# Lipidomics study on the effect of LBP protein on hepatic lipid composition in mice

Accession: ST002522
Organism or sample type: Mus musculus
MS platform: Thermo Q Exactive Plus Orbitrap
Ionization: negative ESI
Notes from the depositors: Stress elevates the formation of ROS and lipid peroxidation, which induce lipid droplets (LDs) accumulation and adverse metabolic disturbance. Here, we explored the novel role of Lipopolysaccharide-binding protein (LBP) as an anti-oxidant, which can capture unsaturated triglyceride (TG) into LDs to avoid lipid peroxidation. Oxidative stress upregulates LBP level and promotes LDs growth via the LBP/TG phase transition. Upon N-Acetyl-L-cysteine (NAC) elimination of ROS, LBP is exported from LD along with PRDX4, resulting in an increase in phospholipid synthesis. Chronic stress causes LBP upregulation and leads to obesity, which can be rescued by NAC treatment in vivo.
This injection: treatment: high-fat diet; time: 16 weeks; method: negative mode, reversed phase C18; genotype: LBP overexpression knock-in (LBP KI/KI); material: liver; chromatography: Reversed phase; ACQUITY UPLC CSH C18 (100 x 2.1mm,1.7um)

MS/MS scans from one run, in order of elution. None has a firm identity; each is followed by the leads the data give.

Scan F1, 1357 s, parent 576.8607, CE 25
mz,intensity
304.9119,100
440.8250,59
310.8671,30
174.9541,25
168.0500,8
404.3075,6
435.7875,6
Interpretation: Reads as inorganic or metal-containing ion. Estimated probability 0.80.

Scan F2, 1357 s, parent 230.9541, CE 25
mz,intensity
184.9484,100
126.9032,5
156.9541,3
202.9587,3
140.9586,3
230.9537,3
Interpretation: Reads as inorganic or metal-containing ion. Estimated probability 0.80.

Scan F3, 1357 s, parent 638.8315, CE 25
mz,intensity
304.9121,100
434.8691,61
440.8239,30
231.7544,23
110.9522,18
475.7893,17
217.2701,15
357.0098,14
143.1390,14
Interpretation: Reads as inorganic or metal-containing ion. Estimated probability 0.65.

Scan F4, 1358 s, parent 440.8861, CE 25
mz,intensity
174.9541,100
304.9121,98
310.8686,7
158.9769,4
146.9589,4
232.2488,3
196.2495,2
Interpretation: Reads as inorganic or metal-containing ion. This scan alone may not settle the call. Estimated probability 0.78.

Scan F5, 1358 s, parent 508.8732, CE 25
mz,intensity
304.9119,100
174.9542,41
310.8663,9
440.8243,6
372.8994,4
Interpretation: Reads as inorganic or metal-containing ion. Estimated probability 0.80.

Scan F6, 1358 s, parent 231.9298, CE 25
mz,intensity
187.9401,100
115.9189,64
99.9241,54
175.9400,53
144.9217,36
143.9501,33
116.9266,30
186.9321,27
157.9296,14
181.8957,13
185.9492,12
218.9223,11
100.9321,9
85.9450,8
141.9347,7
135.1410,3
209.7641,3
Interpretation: Reads as inorganic or metal-containing ion. Estimated probability 0.80.

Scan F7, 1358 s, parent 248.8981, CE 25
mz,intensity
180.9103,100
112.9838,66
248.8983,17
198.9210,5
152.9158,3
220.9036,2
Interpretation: Reads as inorganic or metal-containing ion. Estimated probability 0.80. The spectrum may be mixed.

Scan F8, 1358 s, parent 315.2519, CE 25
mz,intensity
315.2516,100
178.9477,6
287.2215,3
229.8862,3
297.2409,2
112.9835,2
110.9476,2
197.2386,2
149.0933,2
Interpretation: Ion formula probably C18H35O4-.

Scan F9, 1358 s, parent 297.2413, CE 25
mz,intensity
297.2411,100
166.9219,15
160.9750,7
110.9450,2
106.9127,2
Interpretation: Ion formula probably C18H33O3-. This scan alone may not settle the call.

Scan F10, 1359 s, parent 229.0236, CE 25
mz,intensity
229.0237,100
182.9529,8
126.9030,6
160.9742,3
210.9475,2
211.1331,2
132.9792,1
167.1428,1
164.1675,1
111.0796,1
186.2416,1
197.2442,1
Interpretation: Reads as inorganic or metal-containing ion. Estimated probability 0.80.

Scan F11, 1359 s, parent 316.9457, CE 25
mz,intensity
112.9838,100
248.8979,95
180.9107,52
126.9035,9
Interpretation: Reads as inorganic or metal-containing ion. Estimated probability 0.65. The spectrum may be mixed.

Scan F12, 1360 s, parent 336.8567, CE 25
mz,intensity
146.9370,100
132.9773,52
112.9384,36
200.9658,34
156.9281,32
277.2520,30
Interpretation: Reads as inorganic or metal-containing ion. Estimated probability 0.80.

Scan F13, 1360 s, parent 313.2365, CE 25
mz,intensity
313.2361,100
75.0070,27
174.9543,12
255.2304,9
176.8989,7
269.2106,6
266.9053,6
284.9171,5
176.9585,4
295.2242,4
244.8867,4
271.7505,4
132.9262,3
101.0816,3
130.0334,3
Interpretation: Ion C18H33O4-, likely [M-H]- of C18H34O4; structure open.

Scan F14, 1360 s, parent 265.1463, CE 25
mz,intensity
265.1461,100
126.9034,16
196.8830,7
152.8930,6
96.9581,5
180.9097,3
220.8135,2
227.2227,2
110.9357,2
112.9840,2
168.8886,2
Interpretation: Reads as inorganic or metal-containing ion. Estimated probability 0.80.

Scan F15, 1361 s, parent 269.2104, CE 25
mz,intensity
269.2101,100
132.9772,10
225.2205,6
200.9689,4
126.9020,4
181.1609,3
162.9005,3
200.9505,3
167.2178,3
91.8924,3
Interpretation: Ion formula probably C16H29O3-. This scan alone may not settle the call.

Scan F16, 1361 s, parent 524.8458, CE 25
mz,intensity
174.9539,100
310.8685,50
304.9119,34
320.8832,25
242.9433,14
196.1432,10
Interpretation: Reads as inorganic or metal-containing ion. Estimated probability 0.80.

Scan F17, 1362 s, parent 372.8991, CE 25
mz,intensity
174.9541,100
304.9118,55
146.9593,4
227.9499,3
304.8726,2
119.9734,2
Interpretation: Reads as inorganic or metal-containing ion. Estimated probability 0.80.

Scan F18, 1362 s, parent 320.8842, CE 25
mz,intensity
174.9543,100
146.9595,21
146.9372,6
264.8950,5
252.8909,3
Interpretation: Reads as inorganic or metal-containing ion. Estimated probability 0.80.

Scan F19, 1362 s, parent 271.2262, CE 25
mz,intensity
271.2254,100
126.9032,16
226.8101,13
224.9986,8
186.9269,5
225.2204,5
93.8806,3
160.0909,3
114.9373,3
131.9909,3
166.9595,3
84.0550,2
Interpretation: Ion formula probably C16H31O3-. The spectrum may be mixed.
